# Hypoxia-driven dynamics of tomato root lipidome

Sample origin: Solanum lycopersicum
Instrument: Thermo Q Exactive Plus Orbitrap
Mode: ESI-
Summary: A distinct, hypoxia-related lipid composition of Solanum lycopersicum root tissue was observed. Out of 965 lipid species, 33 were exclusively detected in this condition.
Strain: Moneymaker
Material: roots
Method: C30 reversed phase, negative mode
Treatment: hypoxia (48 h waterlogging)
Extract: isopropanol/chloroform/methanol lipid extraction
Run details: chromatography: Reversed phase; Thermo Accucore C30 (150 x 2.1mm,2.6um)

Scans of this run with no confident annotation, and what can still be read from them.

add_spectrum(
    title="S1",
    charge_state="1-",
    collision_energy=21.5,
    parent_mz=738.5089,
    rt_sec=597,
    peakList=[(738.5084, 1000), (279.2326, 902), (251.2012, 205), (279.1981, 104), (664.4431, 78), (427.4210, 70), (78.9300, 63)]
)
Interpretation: A weak lead: PE 36:4, C41H74NO8P, [M-H]-. Confidence 0.55.
Annotated peaks: 251.2012 C16H27O2-; 279.1981 C20H25N-•; 279.2326 C18H31O2-; 738.5084 precursor

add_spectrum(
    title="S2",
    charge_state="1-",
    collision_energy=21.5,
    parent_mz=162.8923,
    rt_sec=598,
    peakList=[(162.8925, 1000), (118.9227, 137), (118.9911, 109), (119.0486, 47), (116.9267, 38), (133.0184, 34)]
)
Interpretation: Likely inorganic or metal-containing ion. A better scan would help confirm this. Confidence 0.78.

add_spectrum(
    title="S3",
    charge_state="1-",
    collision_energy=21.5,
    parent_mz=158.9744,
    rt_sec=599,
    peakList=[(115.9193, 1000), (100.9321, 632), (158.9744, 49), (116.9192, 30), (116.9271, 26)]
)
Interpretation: Likely inorganic or metal-containing ion. Confidence 0.80.
